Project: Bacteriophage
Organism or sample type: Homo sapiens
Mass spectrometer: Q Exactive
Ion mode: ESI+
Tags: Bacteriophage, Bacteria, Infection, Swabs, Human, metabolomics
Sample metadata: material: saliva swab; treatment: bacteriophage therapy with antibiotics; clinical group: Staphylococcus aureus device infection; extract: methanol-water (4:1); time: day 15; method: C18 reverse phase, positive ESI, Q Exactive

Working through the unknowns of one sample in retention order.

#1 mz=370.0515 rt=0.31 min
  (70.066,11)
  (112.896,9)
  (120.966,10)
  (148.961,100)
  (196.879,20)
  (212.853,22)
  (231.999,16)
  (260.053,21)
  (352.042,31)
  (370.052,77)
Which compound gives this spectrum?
Ion formula C11H18KNNaO9+; adduct and structure open. Another ion of the same compound would help confirm this.

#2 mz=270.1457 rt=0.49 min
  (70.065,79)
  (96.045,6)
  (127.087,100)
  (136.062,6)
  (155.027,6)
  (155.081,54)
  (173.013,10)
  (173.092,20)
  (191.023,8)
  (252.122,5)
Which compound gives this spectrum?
[M+H]+ of C12H19N3O4; probably Gly-Pro-Pro, NCC(=O)N1CCCC1C(=O)N1CCCC1C(=O)O or a near isomer. Class: Polypeptides. (p = 0.78).
Peak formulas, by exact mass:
  173.092 C7H13N2O3+
  155.081 C7H11N2O2+
  127.087 C6H11N2O+
  96.045 C5H6NO+
  70.065 C4H8N+
Chance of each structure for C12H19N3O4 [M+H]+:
  0.78 Gly-Pro-Pro, NCC(=O)N1CCCC1C(=O)N1CCCC1C(=O)O
  0.22 not listed

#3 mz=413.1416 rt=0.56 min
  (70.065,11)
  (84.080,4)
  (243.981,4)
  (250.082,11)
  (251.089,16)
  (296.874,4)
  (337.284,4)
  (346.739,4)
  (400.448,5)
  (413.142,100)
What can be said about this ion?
Losses from the precursor: C6H10O5 to 251.089. Small ions: 84.080 C5H10N+, 70.065 C4H8N+. Often a marker: 84.080 (lysine or pipecolate immonium), 70.065 (proline immonium); isomers are possible.

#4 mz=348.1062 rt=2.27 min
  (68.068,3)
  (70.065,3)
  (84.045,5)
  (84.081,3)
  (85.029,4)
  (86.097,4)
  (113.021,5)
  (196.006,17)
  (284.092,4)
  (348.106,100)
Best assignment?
Small ions: 86.097 C5H12N+, 85.029 C4H5O2+, 84.081 C5H10N+, 84.045 C4H6NO+, 70.065 C4H8N+. Often a marker: 86.097 (leucine or isoleucine immonium), 84.081 (lysine or pipecolate immonium), 84.045 (glutamate or glutamine fragment); isomers are possible.

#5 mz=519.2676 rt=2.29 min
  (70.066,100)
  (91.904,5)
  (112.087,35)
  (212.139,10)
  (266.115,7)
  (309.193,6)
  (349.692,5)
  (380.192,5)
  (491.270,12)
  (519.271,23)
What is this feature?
Small ions: 112.087 C5H10N3+, 70.066 C4H8N+. Often a marker: 70.066 (proline immonium); isomers are possible.

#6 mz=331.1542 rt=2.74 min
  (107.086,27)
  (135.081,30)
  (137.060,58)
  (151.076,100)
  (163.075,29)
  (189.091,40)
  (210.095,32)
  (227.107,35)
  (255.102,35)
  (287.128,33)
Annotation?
Ion C19H23O5+, likely [M+H]+ of C19H22O5; structure open. (p = 0.89).
Peak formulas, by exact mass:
  287.128 C17H19O4+
  255.102 C16H15O3+
  227.107 C15H15O2+
  189.091 C12H13O2+
  163.075 C10H11O2+
  151.076 C9H11O2+
  137.060 C8H9O2+
  135.081 C9H11O+
  107.086 C8H11+

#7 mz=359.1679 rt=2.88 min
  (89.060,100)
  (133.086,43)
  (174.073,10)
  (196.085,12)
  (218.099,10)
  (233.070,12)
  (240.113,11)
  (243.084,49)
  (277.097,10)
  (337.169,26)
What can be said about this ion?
Small ions: 133.086 C6H13O3+, 89.060 C4H9O2+. Often a marker: 133.086 (polyethylene glycol unit), 89.060 (polyethylene glycol unit); isomers are possible. Formula candidates: C15H28NaO8+ (score 0.14, explains 51%).

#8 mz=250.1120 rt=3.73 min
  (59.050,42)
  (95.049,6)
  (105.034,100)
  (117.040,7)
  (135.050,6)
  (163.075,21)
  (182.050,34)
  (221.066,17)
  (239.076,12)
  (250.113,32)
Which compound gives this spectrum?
Losses from the precursor: C5H8 to 182.050. Small ions: 59.050 C3H7O+.
